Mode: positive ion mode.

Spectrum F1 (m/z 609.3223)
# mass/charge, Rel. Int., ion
55.0546, 0.03, C4H7+
67.0544, 0.05, C5H7+
81.0698, 0.04, C6H9+
83.0855, 0.04, C6H11+
93.0697, 0.04, C7H9+
95.0854, 0.05, C7H11+
97.1011, 0.09, C7H13+
107.0854, 0.05, C8H11+
109.1011, 0.07, C8H13+
121.1011, 0.03, 
125.0960, 0.13, 
133.1011, 0.02, C10H13+
135.0801, 0.02, C9H11O+
153.0908, 0.03, C9H13O2+
189.1121, 0.10, C9H17O4+
195.0992, 0.09, C9H16NaO3+
211.0939, 0.12, C9H16NaO4+
227.1272, 0.13, C12H19O4+
421.2178, 0.17, 
437.2127, 0.09, C21H34NaO8+
455.2258, 0.02, 
609.3210, 1.00, C30H50NaO11+ (precursor)
Ion formula probably C30H50NaO11+. Another ion of the same compound would help confirm this. Estimated probability 0.89. Observed at 6.2 min.

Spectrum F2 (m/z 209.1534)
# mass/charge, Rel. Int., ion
55.0181, 0.73, C3H3O+
71.0491, 0.38, C4H7O+
84.9596, 0.28, 
93.0698, 0.47, C7H9+
95.0855, 0.28, C7H11+
99.0440, 0.42, C5H7O2+
107.0855, 0.47, C8H11+
121.0646, 0.40, C8H9O+ (loss of C5H12O)
121.1011, 0.38, 
123.0803, 0.61, C8H11O+ (loss of C5H10O)
133.1010, 0.41, C10H13+ (loss of C3H8O2)
145.0282, 0.30, 
149.0596, 0.45, 
149.0959, 0.28, C10H13O+ (loss of C3H8O)
149.1324, 0.43, C11H17+ (loss of C2H4O2)
151.1115, 0.54, C10H15O+ (loss of C3H6O)
169.0493, 0.34, 
173.1324, 0.26, C13H17+ (loss of 2 H2O)
177.0544, 1.00, 
191.0700, 0.52, 
191.1426, 0.33, C13H19O+ (loss of H2O)
209.1531, 0.78, C13H21O2+ (precursor)
The ion is C13H21O2+. Estimated probability 1.00. Observed at 6.2 min.

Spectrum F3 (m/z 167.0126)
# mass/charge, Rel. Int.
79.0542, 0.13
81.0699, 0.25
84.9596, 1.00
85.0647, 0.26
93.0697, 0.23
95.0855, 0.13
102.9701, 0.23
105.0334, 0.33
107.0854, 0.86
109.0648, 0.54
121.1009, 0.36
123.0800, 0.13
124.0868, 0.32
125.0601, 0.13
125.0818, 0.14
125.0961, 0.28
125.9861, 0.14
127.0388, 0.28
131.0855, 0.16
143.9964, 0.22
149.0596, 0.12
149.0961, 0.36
Reads as calcium adduct ion (CaC5H7N2O2+). A better scan would help confirm this. Estimated probability 0.87. Observed at 6.2 min.

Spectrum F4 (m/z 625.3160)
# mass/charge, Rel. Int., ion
55.0545, 0.03, C4H7+
67.0543, 0.05, C5H7+
81.0698, 0.05, C6H9+
83.0854, 0.04, C6H11+
93.0697, 0.03, C7H9+
95.0853, 0.04, C7H11+
97.1011, 0.09, C7H13+
107.0854, 0.07, C8H11+
109.1010, 0.07, C8H13+
121.1012, 0.03, 
125.0960, 0.14, 
133.1010, 0.03, C10H13+
135.1166, 0.03, C10H15+
151.1113, 0.03, C10H15O+
153.0907, 0.03, C9H13O2+
163.1115, 0.03, C11H15O+
189.1119, 0.10, C9H17O4+
211.0939, 0.26, C9H16NaO4+
227.1274, 0.18, C12H19O4+
437.2128, 0.29, C21H34NaO8+
438.2155, 0.04, 
625.3155, 1.00, C30H50NaO12+ (precursor)
Ion formula probably C30H50NaO12+. Observed at 6.3 min.

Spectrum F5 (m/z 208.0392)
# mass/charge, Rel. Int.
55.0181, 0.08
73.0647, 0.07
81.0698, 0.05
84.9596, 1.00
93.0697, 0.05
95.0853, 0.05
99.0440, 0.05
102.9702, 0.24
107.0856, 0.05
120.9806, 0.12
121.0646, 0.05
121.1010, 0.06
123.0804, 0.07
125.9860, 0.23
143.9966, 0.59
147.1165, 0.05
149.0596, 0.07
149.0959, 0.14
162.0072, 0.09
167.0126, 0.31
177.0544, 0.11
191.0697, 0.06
Reads as calcium adduct ion (CaC7H10N3O2+). Estimated probability 0.63. Observed at 6.3 min.

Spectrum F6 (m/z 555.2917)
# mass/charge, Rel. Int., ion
57.0701, 0.16, C4H9+
67.0543, 0.05, C5H7+
69.0699, 0.05, C5H9+
71.0855, 0.15, C5H11+
81.0334, 0.04, 
81.0698, 0.10, C6H9+
83.0854, 0.09, C6H11+
85.1011, 0.11, C6H13+
95.0854, 0.16, C7H11+
97.1011, 0.07, C7H13+
98.9841, 0.22, H4O4P+
109.0283, 0.05, C6H5O2+
109.1011, 0.11, C8H13+
123.1167, 0.05, C9H15+
125.0959, 0.04, 
155.0101, 1.00, C3H8O5P+
189.1120, 0.03, 
239.2366, 0.08, C16H31O+
313.2732, 0.59, C19H37O3+
314.2766, 0.06, 
317.0627, 0.06, C9H18O10P+
393.2395, 0.06, C19H38O6P+
Likely the lipid LPI 16:0 (C25H49O12P, [M+H-H2O]+). Estimated probability 0.83. Observed at 6.3 min.

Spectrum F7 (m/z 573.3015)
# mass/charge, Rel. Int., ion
57.0701, 0.10, C4H9+
59.0493, 0.03, 
67.0543, 0.03, 
71.0855, 0.10, C5H11+
81.0698, 0.06, C6H9+
83.0854, 0.06, C6H11+
85.1011, 0.06, C6H13+
95.0854, 0.09, C7H11+
97.1011, 0.05, C7H13+
98.9841, 0.07, H4O4P+
109.1011, 0.08, C8H13+
125.0960, 0.05, 
155.0102, 0.24, C3H8O5P+
189.1119, 0.03, 
227.1274, 0.05, C12H19O4+
239.2365, 0.03, 
313.2732, 1.00, C19H37O3+
314.2768, 0.10, 
393.2393, 0.03, 
Likely the lipid LPI 16:0 (C25H49O12P, [M+H]+). Estimated probability 0.77. Observed at 6.3 min.

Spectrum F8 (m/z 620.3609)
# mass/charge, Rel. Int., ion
55.0545, 0.11, C4H7+
59.0493, 0.07, C3H7O+
67.0543, 0.12, C5H7+
81.0698, 0.12, C6H9+
83.0854, 0.14, C6H11+
93.0698, 0.10, C7H9+
95.0854, 0.10, C7H11+
97.1011, 0.41, C7H13+
107.0854, 0.18, C8H11+
109.1011, 0.12, C8H13+
125.0959, 0.60, 
135.0802, 0.09, C9H11O+
153.0910, 0.10, C9H13O2+
171.1019, 0.11, C9H15O3+
189.1119, 0.67, C9H17O4+
227.1274, 1.00, C12H19O4+
228.1306, 0.09, 
245.1376, 0.11, C12H21O5+
397.2216, 0.42, C21H33O7+
415.2317, 0.68, C21H35O8+
416.2369, 0.09, 
585.3255, 0.37, C30H49O11+ (loss of H2O + NH3)
Ion formula probably C30H54NO12+. Observed at 6.3 min.

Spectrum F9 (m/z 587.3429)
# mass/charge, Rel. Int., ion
55.0545, 0.20, C4H7+
59.0494, 0.67, C3H7O+
67.0543, 0.28, C5H7+
71.0492, 0.15, C4H7O+
81.0697, 0.23, C6H9+
83.0854, 0.20, C6H11+
93.0698, 0.19, C7H9+
95.0854, 0.24, C7H11+
97.1011, 0.54, C7H13+
107.0854, 0.36, C8H11+
109.0646, 0.16, C7H9O+
109.1011, 0.41, C8H13+
121.1012, 0.15, 
125.0960, 1.00, 
143.1067, 0.22, C8H15O2+
153.0909, 0.17, C9H13O2+
189.1120, 0.78, C9H17O4+
227.1274, 0.97, C12H19O4+
397.2213, 0.20, C21H33O7+
399.2383, 0.46, C21H35O7+
415.2330, 0.16, C21H35O8+
569.3279, 0.27, 
Ion formula probably C30H51O11+. Observed at 6.3 min.

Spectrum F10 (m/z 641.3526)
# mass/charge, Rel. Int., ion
55.0545, 0.19, C4H7+
67.0543, 0.34, C5H7+
81.0699, 0.26, C6H9+
83.0854, 0.28, C6H11+
93.0698, 0.24, C7H9+
95.0854, 0.26, C7H11+
97.1011, 0.45, C7H13+
101.0597, 0.30, C5H9O2+
107.0855, 0.43, C8H11+
109.1011, 0.60, C8H13+
111.0804, 0.17, C7H11O+
121.1011, 0.19, 
125.0960, 0.74, 
133.1011, 0.28, C10H13+
161.0960, 0.18, C11H13O+
163.1118, 0.16, C11H15O+
189.1119, 0.60, C9H17O4+
227.1274, 1.00, C12H19O4+
399.2379, 0.29, C21H35O7+
453.2447, 0.31, 
469.2433, 0.23, C24H37O9+
623.3365, 0.22, 
Ion formula probably C33H53O12+. Estimated probability 0.63. Observed at 6.3 min.

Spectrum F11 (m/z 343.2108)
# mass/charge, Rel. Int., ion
55.0545, 0.42, C4H7+
57.0701, 0.16, C4H9+
59.0493, 0.15, C3H7O+
60.0447, 0.10, 
67.0543, 0.09, C5H7+
69.0699, 0.32, C5H9+
71.0855, 0.14, C5H11+
81.0698, 0.15, C6H9+
83.0854, 0.66, C6H11+
95.0852, 0.18, C7H11+
97.1011, 0.36, C7H13+
101.0234, 0.10, C4H5O3+
105.0334, 0.70, C7H5O+
106.0498, 0.18, 
109.1010, 0.11, C8H13+
125.0961, 0.09, 
149.0594, 0.14, C9H9O2+
163.0751, 0.93, C10H11O2+
177.0911, 0.10, C11H13O2+
186.2215, 1.00, 
187.2249, 0.17, 
255.2315, 0.24, C16H31O2+ (loss of C2O4)
Ion formula probably C18H31O6+. This spectrum alone may not be enough to confirm it. Estimated probability 0.55. Observed at 6.3 min.

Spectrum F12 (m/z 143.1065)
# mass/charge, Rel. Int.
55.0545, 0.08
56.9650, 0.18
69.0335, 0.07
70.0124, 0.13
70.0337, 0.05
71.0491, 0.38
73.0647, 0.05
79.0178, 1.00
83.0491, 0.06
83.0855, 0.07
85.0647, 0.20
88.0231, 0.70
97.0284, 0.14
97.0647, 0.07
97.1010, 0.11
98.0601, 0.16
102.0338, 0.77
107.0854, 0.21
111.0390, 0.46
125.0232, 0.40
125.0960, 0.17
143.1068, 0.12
C8H15O2+; most likely C8H14O2 as [M+H]+. No structure assigned. Much of the strong signal is not assigned to this ion. Observed at 6.3 min.

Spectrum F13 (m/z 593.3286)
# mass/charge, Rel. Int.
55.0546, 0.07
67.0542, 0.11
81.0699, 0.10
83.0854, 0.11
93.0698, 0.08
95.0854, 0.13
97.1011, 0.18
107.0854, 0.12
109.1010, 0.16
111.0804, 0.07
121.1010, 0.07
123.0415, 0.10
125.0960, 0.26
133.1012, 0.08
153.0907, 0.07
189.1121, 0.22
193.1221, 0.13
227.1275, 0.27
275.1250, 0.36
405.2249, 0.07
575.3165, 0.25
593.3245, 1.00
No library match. Ranked ion formulas (unconfirmed): C30H50NaO10+ (93% of fragment height). Small ions: 133.1012 C10H13+, 111.0804 C7H11O+, 109.1010 C8H13+, 107.0854 C8H11+, 97.1011 C7H13+, 95.0854 C7H11+, 93.0698 C7H9+, 83.0854 C6H11+, 81.0699 C6H9+, 67.0542 C5H7+, 55.0546 C4H7+. Observed at 6.3 min.

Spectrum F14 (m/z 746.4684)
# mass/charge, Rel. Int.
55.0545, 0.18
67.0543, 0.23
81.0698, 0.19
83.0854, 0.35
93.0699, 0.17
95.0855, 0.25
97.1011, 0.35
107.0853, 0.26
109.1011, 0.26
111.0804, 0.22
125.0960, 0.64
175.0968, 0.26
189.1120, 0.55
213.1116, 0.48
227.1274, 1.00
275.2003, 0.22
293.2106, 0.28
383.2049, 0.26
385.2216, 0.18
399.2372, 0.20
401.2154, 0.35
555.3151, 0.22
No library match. Ranked ion formulas (unconfirmed): C38H68NO13+ (100% of fragment height). If C38H68NO13+: main product ions: 555.3151 C29H47O10+, 401.2154 C20H33O8+, 399.2372 C21H35O7+, 385.2216 C20H33O7+, 383.2049 C20H31O7+, 293.2106 C18H29O3+, 275.2003 C18H27O2+, 227.1274 C12H19O4+, 213.1116 C11H17O4+, 189.1120 C9H17O4+, 175.0968 C8H15O4+, 111.0804 C7H11O+, 109.1011 C8H13+, 107.0853 C8H11+, 97.1011 C7H13+, 95.0855 C7H11+, 93.0699 C7H9+, 83.0854 C6H11+, 81.0698 C6H9+, 67.0543 C5H7+, 55.0545 C4H7+. Observed at 6.3 min.

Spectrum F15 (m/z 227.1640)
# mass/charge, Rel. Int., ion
67.0543, 0.25, C5H7+
71.0492, 0.22, C4H7O+
81.0699, 0.32, C6H9+
83.0854, 0.34, C6H11+
93.0698, 0.24, C7H9+
95.0854, 0.50, C7H11+
97.1011, 0.48, C7H13+
99.0441, 0.20, C5H7O2+
99.0805, 0.19, C6H11O+
100.1120, 0.60, 
107.0854, 0.29, C8H11+
109.1011, 1.00, C8H13+
123.0804, 0.36, C8H11O+
125.0960, 0.73, 
127.1116, 0.34, C8H15O+
133.1013, 0.23, C10H13+ (loss of C3H10O3)
149.1323, 0.19, C11H17+ (loss of C2H6O3)
151.1116, 0.46, C10H15O+ (loss of C3H8O2)
175.1479, 0.28, 
189.1119, 0.40, 
191.1431, 0.27, C13H19O+ (loss of 2 H2O)
209.1508, 0.41, 
C13H23O3+; most likely C13H22O3 as [M+H]+. No structure assigned. Estimated probability 0.81. Observed at 6.3 min.

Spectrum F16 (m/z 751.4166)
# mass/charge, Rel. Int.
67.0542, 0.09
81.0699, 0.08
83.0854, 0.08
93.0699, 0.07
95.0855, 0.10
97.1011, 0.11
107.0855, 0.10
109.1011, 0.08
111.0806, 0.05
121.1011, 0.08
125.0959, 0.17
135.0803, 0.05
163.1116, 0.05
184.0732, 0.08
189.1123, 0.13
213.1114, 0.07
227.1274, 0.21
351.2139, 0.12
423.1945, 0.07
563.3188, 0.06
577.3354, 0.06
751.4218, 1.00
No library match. Ranked ion formulas (unconfirmed): C43H63N2O5S2+ (100% of fragment height). Small ions: 163.1116 C11H15O+, 135.0803 C9H11O+, 111.0806 C7H11O+, 109.1011 C8H13+, 107.0855 C8H11+, 97.1011 C7H13+, 95.0855 C7H11+, 93.0699 C7H9+, 83.0854 C6H11+, 81.0699 C6H9+, 67.0542 C5H7+. Observed at 6.3 min.

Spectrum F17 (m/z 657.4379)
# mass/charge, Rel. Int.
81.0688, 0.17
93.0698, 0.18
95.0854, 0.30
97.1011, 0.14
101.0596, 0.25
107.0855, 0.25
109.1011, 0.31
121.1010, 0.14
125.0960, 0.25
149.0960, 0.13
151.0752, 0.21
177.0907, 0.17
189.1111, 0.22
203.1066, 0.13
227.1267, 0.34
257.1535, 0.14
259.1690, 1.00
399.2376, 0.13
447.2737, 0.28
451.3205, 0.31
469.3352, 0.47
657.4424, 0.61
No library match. No confident formula. Small ions: 151.0752 C9H11O2+, 149.0960 C10H13O+, 109.1011 C8H13+, 107.0855 C8H11+, 101.0596 C5H9O2+, 97.1011 C7H13+, 95.0854 C7H11+, 93.0698 C7H9+. Observed at 6.3 min.

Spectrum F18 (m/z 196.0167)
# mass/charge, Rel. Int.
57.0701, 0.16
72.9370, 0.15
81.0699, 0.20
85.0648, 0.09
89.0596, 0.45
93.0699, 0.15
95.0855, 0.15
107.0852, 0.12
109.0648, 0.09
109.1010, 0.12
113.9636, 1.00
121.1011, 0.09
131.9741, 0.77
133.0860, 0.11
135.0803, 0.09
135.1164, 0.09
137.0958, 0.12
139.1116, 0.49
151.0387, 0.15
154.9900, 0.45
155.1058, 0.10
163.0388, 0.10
Reads as iron adduct ion (FeC6H10N3O+). A better scan would help confirm this. Estimated probability 0.72. Observed at 6.4 min.

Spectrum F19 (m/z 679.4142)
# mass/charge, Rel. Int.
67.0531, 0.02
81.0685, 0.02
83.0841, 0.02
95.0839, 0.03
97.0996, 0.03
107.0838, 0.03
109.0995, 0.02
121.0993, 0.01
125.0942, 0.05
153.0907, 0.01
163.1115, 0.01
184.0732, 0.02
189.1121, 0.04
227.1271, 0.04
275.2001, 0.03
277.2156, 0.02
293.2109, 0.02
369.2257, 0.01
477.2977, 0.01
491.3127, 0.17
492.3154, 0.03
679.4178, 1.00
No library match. No confident formula. Small ions: 163.1115 C11H15O+. Observed at 6.4 min.

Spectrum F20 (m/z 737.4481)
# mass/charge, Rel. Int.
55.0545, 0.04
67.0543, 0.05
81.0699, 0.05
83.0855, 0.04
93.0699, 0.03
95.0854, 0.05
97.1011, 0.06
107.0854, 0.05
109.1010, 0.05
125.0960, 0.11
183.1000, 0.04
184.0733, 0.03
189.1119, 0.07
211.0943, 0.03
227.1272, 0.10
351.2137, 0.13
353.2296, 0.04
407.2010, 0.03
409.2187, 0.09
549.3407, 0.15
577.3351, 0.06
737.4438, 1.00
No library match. No confident formula. Small ions: 109.1010 C8H13+, 107.0854 C8H11+, 97.1011 C7H13+, 95.0854 C7H11+, 93.0699 C7H9+, 83.0855 C6H11+, 81.0699 C6H9+, 67.0543 C5H7+, 55.0545 C4H7+. Observed at 6.4 min.

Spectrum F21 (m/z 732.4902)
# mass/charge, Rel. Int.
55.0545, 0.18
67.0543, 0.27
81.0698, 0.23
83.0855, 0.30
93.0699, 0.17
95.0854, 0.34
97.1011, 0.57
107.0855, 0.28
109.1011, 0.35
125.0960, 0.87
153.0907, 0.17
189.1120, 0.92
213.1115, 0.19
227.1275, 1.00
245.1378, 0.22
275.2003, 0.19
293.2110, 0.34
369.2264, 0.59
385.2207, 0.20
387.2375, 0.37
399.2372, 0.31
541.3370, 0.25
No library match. Ranked ion formulas (unconfirmed): C38H70NO12+ (100% of fragment height). Small ions: 109.1011 C8H13+, 107.0855 C8H11+, 97.1011 C7H13+, 95.0854 C7H11+, 93.0699 C7H9+, 83.0855 C6H11+, 81.0698 C6H9+, 67.0543 C5H7+, 55.0545 C4H7+. Observed at 6.4 min.

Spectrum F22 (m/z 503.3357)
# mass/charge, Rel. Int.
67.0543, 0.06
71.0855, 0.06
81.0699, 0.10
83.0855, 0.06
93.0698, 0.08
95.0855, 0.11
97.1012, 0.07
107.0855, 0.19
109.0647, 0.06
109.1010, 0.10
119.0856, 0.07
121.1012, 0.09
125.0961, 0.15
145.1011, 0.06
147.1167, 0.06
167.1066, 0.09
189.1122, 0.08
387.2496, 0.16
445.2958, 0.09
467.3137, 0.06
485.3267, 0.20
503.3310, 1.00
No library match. No confident formula. Losses from the precursor: 2 H2O to 467.3137. Small ions: 167.1066 C10H15O2+, 147.1167 C11H15+, 145.1011 C11H13+, 119.0856 C9H11+, 109.1010 C8H13+, 109.0647 C7H9O+, 107.0855 C8H11+, 97.1012 C7H13+, 95.0855 C7H11+, 93.0698 C7H9+, 83.0855 C6H11+, 81.0699 C6H9+, 71.0855 C5H11+, 67.0543 C5H7+. Observed at 6.4 min.

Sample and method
Source given for the study: built environment
Mass spectrometer: Q Exactive
Preparation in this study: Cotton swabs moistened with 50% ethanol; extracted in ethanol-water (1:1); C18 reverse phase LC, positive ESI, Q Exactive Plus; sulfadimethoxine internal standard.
This injection: setting: office building; surface location: couch; material: plastic surface swab; method: C18 positive ESI Q Exactive Plus; extract: 50% ethanol
Project: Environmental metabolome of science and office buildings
